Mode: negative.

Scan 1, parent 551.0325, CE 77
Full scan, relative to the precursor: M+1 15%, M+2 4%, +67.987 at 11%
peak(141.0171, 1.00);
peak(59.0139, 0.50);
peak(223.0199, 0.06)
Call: Likely salt cluster ion: C14H21O14Na6-. It comes off at 553 s.

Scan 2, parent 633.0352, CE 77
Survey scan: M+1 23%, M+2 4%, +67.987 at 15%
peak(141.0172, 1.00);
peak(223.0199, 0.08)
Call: Likely salt cluster ion: C16H24O16Na7-. It comes off at 553 s.

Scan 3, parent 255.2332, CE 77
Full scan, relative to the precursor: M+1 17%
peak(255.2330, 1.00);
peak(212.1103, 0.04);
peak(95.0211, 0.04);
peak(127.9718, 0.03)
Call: Composition C16H31O2-; not identified further. It comes off at 553 s.

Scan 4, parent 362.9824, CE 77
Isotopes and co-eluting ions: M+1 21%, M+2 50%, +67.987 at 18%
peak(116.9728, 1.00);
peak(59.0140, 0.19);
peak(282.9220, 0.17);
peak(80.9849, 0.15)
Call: Likely inorganic or metal-containing ion. It comes off at 553 s.

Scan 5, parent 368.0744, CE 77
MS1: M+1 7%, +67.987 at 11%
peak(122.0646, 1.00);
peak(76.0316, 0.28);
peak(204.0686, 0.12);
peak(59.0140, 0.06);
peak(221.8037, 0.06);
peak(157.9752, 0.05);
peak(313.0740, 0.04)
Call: Tentative formulas, best first: C15H18N3O4S2-, score 0.38. It comes off at 553 s.

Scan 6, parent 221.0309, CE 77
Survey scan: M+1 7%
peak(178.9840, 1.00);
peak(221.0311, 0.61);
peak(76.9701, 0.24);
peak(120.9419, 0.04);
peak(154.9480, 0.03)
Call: Likely inorganic or metal-containing ion. It comes off at 553 s.

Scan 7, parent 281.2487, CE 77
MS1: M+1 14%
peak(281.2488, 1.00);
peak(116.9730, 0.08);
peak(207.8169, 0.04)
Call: Composition C18H33O2-; not identified further. This scan alone may not settle the call. It comes off at 553 s.

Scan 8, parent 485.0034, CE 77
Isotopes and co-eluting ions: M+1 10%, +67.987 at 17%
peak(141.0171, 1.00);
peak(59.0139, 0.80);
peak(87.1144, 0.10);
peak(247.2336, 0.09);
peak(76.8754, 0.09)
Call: Likely salt cluster ion: C12H18O12Na4K-. This scan alone may not settle the call. It comes off at 553 s.

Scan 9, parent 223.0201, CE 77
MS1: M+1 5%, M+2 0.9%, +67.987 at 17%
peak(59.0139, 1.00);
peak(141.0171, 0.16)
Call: Likely salt cluster ion: C6H9O6Na2-. It comes off at 554 s.

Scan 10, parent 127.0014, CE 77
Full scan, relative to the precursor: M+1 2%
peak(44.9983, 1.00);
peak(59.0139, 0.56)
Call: Likely salt cluster ion: C3H4O4Na-. It comes off at 554 s.

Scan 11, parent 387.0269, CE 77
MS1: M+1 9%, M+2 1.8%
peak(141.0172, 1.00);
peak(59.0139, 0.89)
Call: Likely salt cluster ion: C10H15O10Na4-. It comes off at 555 s.

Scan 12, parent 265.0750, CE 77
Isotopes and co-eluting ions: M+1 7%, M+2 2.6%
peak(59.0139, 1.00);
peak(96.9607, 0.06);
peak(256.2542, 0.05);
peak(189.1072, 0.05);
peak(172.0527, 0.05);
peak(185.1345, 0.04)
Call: Tentative composition C10H17O6S-. It comes off at 555 s.

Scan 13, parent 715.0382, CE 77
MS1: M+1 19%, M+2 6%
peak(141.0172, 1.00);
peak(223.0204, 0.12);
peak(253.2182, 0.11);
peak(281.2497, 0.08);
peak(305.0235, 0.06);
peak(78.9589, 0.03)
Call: Likely salt cluster ion: C18H27O18Na8-. It comes off at 555 s.

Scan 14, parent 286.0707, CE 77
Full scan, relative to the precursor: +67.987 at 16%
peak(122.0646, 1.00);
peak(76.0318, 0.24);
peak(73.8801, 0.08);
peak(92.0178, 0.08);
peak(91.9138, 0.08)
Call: Tentative formulas, best first: C16H13FNOS-, score 0.19. It comes off at 555 s.

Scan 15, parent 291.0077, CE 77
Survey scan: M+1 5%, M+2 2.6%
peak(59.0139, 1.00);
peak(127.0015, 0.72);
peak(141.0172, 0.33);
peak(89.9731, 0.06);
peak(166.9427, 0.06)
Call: Composition C7H14Cl2N2O4P-; not identified further. This scan alone may not settle the call. Much of the strong signal is not assigned to this ion. It comes off at 555 s.

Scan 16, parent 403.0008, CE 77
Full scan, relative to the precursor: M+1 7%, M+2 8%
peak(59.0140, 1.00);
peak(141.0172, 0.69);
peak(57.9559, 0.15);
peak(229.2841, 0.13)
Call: Likely salt cluster ion: C10H15O10Na3K-. It comes off at 555 s.

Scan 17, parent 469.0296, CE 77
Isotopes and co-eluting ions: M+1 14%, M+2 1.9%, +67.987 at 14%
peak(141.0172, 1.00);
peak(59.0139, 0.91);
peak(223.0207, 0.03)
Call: Likely salt cluster ion: C12H18O12Na5-. It comes off at 556 s.

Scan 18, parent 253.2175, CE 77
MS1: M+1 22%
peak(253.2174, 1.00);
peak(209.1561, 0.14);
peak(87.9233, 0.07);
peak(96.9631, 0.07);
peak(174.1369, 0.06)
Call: Composition C16H29O2-; not identified further. This scan alone may not settle the call. It comes off at 556 s.

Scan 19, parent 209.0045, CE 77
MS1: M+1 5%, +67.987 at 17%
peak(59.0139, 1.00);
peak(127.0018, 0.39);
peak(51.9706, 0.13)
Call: Likely salt cluster ion: C5H7O6Na2-. This scan alone may not settle the call. It comes off at 556 s.

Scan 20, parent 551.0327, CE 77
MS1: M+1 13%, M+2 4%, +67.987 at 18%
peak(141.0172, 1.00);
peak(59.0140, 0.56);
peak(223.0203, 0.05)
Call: Likely salt cluster ion: C14H21O14Na6-. It comes off at 556 s.

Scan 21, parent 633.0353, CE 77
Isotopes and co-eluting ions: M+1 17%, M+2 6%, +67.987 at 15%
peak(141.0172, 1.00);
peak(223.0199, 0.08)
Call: Likely salt cluster ion: C16H24O16Na7-. It comes off at 556 s.

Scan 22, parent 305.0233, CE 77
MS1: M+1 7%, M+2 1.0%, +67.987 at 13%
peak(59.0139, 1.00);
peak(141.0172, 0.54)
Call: Likely salt cluster ion: C8H12O8Na3-. It comes off at 557 s.

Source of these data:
Source: Escherichia coli
Acquired on: Thermo Orbitrap Exploris 240
Dose: 4x MIC
Material: bacterial cell pellet
Strain: clinical isolate
Time: 0 h
Dataset: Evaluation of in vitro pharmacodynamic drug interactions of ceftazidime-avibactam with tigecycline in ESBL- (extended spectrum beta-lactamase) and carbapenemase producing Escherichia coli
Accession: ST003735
